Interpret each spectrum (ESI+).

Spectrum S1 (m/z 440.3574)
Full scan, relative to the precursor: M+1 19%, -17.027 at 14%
strong (>30%): 57.0702 [C4H9+] 71.0856 [C5H11+] 85.1013 [C6H13+] 89.0596 [C4H9O2+] 133.0861 [C6H13O3+]
medium (5-30%): 62.9251 83.0854 [C6H11+] 94.0334 134.1024 283.1766 405.6542 423.3303 [C22H47O7+ loss of NH3]
ID: Tentatively CCCCCCCCCCOCCOCCOCCOCCOCCOCCO or a related isomer (C22H46O7, [M+NH4]+). Likely class: Organooxygen compounds. Retention time: 778 s. Collision energy 40.
Ranked candidates for C22H46O7 [M+NH4]+: 62% CCCCCCCCCCOCCOCCOCCOCCOCCOCCO; 6% CC(C)CCCCCCCOCCOCCOCCOCCOCCOCCO; 32% something else

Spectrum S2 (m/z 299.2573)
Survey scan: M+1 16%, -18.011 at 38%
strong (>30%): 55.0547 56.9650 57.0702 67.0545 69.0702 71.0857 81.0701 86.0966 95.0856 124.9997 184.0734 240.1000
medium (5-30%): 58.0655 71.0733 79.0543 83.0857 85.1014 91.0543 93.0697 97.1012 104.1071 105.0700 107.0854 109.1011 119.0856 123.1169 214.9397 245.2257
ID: Formula: undetermined. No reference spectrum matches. Retention time: 778 s. Collision energy 40.

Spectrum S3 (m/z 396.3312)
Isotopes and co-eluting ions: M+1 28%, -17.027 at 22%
strong (>30%): 57.0702 [C4H9+] 71.0858 [C5H11+] 85.1014 [C6H13+] 89.0595 [C4H9O2+] 133.0855 [C6H13O3+] 379.3036
medium (5-30%): 239.1492 [C10H23O6+] 386.1454
ID: Tentatively 2-[2-[2-[2-(2-decoxyethoxy)ethoxy]ethoxy]ethoxy]ethanol, CCCCCCCCCCOCCOCCOCCOCCOCCO or a related isomer (C20H42O6, [M+NH4]+). Likely class: Organooxygen compounds. Retention time: 779 s. Collision energy 40.
Ranked candidates for C20H42O6 [M+NH4]+: 51% 2-[2-[2-[2-(2-decoxyethoxy)ethoxy]ethoxy]ethoxy]ethanol, CCCCCCCCCCOCCOCCOCCOCCOCCO; 6% CCCCC(C)CCCCOCCOCCOCCOCCOCCO; 5% CCCCCCC(C)CCOCCOCCOCCOCCOCCO; 4% CC(C)CCCCCCCOCCOCCOCCOCCOCCO; 4% CCCCCC(C)CCCOCCOCCOCCOCCOCCO; 30% something else

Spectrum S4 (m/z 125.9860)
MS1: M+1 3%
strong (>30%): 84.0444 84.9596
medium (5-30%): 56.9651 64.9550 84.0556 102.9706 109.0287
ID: Probably not a sample metabolite as such: calcium adduct ion, CaC3H4NO2+. Retention time: 782 s. Collision energy 40.

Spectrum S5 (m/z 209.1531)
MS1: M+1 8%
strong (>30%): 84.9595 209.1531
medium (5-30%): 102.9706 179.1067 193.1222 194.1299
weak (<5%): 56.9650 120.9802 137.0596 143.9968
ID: Tentative composition C13H21O2+. This scan alone may not settle the call. Retention time: 784 s. Collision energy 40.

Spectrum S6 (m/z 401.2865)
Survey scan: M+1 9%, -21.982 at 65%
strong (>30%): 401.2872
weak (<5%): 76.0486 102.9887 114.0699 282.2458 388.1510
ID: Composition C20H42NaO6+; not identified further. This ion alone may not settle the call. Retention time: 784 s. Collision energy 40.

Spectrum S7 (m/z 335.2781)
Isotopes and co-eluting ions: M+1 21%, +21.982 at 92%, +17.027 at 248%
strong (>30%): 57.0702 [C4H9+] 71.0856 [C5H11+] 85.1011 [C6H13+] 89.0599
medium (5-30%): 68.0177 74.9012 92.0762 126.9611 133.0847 135.1400 199.0459 209.0152 267.2258
ID: C18H39O5+; most likely C18H38O5 as [M+H]+. No structure assigned. This scan alone may not settle the call. Retention time: 784 s. Collision energy 40.
Ranked candidates for C18H38O5 [M+H]+: 34% 2-[2-[2-(2-decoxyethoxy)ethoxy]ethoxy]ethanol, CCCCCCCCCCOCCOCCOCCOCCO; 6% 2-[2-(2-dodecylperoxyethoxy)ethoxy]ethanol, CCCCCCCCCCCCOOCCOCCOCCO; 4% 1-dodecoxy-2-[2-(2-hydroxyethoxy)ethoxy]ethanol, CCCCCCCCCCCCOC(O)COCCOCCO; 56% something else

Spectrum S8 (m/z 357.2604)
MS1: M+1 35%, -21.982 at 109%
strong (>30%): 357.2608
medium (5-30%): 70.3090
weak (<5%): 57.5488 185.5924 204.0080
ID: Tentative composition C18H38NaO5+. This ion alone may not settle the call. Retention time: 784 s. Collision energy 40.

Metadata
Species: Canis lupus familiaris
MS platform: Thermo Q Exactive Orbitrap
Sample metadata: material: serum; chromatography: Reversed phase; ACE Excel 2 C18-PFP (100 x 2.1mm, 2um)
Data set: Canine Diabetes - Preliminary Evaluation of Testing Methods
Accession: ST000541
